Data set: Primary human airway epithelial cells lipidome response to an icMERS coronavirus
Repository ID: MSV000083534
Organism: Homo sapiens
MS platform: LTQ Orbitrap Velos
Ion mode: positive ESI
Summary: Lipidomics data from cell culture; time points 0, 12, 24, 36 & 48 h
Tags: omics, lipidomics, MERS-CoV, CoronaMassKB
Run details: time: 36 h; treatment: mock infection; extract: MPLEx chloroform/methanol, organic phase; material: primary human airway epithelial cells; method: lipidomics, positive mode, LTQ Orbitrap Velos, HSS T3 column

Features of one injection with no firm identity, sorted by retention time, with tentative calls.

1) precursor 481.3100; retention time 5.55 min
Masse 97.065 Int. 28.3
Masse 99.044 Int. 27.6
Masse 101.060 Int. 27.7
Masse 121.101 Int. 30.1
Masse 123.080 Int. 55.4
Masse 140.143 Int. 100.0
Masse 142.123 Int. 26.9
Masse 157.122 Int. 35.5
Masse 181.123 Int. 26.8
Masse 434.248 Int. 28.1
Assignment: Low-mass fragments fit 140.143 C9H18N+, 121.101 C9H13+.

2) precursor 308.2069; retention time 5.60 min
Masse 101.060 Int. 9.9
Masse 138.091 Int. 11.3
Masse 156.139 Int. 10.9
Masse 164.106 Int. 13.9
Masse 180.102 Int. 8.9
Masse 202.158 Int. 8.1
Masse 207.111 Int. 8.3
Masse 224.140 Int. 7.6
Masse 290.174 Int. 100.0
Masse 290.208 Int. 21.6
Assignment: Low-mass fragments fit 156.139 C9H18NO+. Tentative formulas, best first: C14H30NO6+ (score 0.38, explains 76%).

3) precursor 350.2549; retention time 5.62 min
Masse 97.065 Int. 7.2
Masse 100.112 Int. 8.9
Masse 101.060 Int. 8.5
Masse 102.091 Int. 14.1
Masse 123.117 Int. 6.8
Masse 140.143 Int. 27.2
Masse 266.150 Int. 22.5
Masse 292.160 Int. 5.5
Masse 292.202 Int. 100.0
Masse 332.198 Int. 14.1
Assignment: Low-mass fragments fit 140.143 C9H18N+, 123.117 C9H15+, 100.112 C6H14N+.

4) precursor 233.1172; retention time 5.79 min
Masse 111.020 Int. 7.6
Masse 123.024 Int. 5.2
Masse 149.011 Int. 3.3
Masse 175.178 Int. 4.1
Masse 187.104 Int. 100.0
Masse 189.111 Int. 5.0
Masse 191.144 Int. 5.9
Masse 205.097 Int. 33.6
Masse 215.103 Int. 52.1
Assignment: The ion is C14H17O3+. A better scan would help confirm this. Much of the strong signal is not assigned to this ion.

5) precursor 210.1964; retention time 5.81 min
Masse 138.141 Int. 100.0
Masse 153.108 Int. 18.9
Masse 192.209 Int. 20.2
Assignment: Tentative formulas, best first: C12H24N3+ (score 0.09, explains 41%).

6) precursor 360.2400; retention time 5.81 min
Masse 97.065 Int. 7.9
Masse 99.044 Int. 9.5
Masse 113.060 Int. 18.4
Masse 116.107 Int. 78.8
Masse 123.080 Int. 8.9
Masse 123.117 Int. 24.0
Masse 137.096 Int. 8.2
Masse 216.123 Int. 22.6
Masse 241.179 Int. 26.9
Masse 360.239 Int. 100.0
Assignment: Low-mass fragments fit 123.117 C9H15+. Tentative formulas, best first: C18H34NO6+ (score 0.30, explains 100%).

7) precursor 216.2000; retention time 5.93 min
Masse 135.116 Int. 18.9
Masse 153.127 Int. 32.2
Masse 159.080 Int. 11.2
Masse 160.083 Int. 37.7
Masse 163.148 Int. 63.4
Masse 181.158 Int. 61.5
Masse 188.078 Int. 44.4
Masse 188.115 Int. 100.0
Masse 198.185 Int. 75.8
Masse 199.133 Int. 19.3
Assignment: Unassigned.

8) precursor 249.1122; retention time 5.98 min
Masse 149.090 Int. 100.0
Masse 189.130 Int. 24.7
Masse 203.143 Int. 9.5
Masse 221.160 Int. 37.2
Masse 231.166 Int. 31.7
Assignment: The ion is C14H17O4+. A better scan would help confirm this. Much of the strong signal is not assigned to this ion.

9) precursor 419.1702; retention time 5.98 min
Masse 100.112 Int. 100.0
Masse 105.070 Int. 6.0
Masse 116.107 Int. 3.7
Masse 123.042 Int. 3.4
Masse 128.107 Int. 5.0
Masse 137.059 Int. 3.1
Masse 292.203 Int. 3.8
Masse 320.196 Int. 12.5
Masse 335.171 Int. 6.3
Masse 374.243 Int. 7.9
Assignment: Tentative composition C22H27O8+. Another ion of the same compound would help confirm this. Much of the strong signal is not assigned to this ion.

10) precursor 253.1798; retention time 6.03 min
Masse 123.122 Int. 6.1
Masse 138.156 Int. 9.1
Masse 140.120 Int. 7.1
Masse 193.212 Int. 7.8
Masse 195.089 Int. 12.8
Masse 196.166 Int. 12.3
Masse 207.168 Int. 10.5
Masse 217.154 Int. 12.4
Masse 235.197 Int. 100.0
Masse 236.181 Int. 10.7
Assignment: The ion is C15H25O3+. A better scan would help confirm this. Much of the strong signal is not assigned to this ion.

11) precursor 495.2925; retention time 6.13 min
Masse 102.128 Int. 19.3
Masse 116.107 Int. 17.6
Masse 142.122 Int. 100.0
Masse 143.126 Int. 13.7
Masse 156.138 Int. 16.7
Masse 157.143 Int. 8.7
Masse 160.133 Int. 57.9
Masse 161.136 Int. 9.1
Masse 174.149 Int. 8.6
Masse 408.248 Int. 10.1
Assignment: Low-mass fragments fit 102.128 C6H16N+.

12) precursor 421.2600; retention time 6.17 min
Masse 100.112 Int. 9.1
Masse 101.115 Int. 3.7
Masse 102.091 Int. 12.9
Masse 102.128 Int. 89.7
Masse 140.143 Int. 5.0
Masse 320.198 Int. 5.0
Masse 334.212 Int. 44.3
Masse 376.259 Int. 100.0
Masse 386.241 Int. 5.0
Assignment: Low-mass fragments fit 140.143 C9H18N+, 102.128 C6H16N+, 100.112 C6H14N+.

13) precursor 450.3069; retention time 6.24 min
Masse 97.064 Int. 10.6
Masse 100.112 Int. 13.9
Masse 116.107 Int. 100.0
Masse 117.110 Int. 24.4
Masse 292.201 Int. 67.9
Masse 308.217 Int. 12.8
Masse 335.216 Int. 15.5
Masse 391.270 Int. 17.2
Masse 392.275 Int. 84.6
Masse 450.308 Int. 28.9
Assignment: Low-mass fragments fit 100.112 C6H14N+. Tentative formulas, best first: C22H44NO8+ (score 0.23, explains 70%).

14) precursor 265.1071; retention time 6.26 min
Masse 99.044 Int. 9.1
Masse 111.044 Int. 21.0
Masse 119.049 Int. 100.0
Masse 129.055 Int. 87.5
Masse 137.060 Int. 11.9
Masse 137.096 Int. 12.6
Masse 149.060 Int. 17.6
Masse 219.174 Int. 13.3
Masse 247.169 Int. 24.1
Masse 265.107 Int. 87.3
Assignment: Tentative composition C14H17O5+.
Peaks: m/z 99.044 C5H7O2+; m/z 111.044 C6H7O2+; m/z 119.049 C8H7O+; m/z 129.055 C6H9O3+; m/z 137.060 C8H9O2+; m/z 137.096 C9H13O+; m/z 149.060 C9H9O2+; m/z 265.107 C14H17O5+ precursor
Possible structures for C14H16O5 [M+H]+ (probability): Cc1ccc(C(=O)OC2COC3C(O)COC23)cc1, p=0.35; Cc1ccccc1C(=O)OC1COC2C(O)COC12 (in silico), p=0.03; not listed, p=0.62

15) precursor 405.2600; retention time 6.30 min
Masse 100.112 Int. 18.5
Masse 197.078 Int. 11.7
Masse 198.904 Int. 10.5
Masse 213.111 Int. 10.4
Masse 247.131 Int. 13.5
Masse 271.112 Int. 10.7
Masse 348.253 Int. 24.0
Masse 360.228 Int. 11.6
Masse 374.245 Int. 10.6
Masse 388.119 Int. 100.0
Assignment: Low-mass fragments fit 100.112 C6H14N+.

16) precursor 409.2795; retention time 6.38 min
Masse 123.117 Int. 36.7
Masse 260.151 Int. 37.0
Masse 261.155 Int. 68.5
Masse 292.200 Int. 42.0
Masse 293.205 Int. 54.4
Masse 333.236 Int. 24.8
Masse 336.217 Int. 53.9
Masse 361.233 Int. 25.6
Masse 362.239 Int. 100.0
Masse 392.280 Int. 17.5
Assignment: Low-mass fragments fit 123.117 C9H15+.

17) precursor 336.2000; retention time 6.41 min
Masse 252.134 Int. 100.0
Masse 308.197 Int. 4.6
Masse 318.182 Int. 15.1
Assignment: Tentative formulas, best first: C15H30NO7+ (score 0.11, explains 59%).

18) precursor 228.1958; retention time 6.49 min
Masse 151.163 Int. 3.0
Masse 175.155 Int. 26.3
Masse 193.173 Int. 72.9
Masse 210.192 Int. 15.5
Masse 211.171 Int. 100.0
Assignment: The ion is C13H26NO2+. A better scan would help confirm this. Much of the strong signal is not assigned to this ion.

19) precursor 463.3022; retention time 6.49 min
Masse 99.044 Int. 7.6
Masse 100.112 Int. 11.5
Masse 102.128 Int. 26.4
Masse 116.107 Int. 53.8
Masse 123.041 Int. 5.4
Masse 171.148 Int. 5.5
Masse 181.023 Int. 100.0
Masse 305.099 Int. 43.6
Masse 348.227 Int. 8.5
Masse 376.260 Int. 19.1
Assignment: Low-mass fragments fit 102.128 C6H16N+, 100.112 C6H14N+.

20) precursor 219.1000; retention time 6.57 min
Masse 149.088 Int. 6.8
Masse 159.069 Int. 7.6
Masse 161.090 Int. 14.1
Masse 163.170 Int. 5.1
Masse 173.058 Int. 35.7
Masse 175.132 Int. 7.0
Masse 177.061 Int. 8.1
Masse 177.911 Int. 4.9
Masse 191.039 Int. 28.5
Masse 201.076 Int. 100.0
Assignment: The ion is C13H15O3+. A better scan would help confirm this. Much of the strong signal is not assigned to this ion.

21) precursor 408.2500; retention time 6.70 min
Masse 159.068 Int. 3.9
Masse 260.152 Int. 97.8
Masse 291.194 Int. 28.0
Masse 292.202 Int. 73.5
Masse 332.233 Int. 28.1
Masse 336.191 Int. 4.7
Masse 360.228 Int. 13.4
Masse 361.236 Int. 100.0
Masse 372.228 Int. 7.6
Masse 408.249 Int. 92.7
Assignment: Tentative formulas, best first: C21H34N3O5+ (score 0.28, explains 95%).

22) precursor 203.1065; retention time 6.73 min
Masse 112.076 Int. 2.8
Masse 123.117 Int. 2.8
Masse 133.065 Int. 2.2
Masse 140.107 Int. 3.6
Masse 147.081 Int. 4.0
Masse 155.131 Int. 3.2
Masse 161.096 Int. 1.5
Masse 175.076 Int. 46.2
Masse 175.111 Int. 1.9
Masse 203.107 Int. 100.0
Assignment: Tentative composition C13H15O2+. The call may need more than this one scan.
Peaks: m/z 133.065 C9H9O+; m/z 147.081 C10H11O+; m/z 175.076 C11H11O2+; m/z 175.111 C12H15O+; m/z 203.107 C13H15O2+ precursor

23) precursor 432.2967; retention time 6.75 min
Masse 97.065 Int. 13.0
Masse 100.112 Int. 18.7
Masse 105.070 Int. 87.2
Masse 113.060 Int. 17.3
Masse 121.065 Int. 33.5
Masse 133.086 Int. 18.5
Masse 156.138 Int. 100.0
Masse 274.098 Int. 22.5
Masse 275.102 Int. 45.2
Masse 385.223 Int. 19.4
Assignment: Low-mass fragments fit 105.070 C8H9+, 100.112 C6H14N+.

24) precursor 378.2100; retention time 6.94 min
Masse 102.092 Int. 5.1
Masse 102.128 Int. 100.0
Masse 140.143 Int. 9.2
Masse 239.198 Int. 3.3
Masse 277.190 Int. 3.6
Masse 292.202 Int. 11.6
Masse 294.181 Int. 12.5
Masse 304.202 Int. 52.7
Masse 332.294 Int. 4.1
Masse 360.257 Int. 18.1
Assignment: Low-mass fragments fit 140.143 C9H18N+, 102.128 C6H16N+.

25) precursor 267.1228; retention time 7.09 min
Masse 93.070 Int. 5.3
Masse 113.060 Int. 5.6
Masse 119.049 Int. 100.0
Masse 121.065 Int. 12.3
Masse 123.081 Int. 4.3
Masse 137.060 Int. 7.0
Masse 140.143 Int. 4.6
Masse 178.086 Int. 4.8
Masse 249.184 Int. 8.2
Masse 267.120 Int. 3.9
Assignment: Tentative composition C14H19O5+.
Peaks: m/z 93.070 C7H9+; m/z 113.060 C6H9O2+; m/z 119.049 C8H7O+; m/z 121.065 C8H9O+; m/z 123.081 C8H11O+; m/z 137.060 C8H9O2+; m/z 267.120 C14H19O5+ precursor

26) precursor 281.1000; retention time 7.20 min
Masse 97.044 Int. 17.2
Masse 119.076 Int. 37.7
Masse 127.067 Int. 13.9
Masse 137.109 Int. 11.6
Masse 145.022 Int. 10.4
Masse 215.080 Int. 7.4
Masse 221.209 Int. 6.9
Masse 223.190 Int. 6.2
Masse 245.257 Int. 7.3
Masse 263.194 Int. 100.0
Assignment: The ion is C14H17O6+. A better scan would help confirm this. Much of the strong signal is not assigned to this ion.

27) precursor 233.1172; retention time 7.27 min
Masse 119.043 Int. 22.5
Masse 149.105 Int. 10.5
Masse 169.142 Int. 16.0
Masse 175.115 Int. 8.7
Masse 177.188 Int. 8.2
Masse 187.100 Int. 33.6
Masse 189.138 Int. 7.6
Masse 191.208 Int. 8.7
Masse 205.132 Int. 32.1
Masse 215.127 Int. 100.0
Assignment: The ion is C14H17O3+. A better scan would help confirm this. Much of the strong signal is not assigned to this ion.

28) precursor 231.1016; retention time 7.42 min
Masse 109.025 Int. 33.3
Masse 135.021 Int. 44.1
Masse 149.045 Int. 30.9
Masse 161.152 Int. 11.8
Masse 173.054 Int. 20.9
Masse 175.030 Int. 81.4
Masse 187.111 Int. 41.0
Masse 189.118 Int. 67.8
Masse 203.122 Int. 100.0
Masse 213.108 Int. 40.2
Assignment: The ion is C14H15O3+. A better scan would help confirm this. Much of the strong signal is not assigned to this ion.

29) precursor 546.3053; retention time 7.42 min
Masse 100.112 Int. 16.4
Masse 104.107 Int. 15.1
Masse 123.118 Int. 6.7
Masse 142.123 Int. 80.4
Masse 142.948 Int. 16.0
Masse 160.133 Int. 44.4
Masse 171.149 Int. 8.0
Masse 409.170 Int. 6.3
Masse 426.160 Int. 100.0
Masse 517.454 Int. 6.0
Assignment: Low-mass fragments fit 123.118 C9H15+, 104.107 C5H14NO+, 100.112 C6H14N+. Possible markers: 104.107 (choline).

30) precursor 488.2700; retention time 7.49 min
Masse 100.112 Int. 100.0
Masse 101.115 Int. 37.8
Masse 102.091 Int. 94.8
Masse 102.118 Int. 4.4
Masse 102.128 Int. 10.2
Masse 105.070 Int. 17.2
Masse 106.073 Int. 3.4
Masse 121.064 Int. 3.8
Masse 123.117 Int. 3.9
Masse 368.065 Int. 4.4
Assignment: Low-mass fragments fit 105.070 C8H9+, 102.128 C6H16N+, 100.112 C6H14N+.
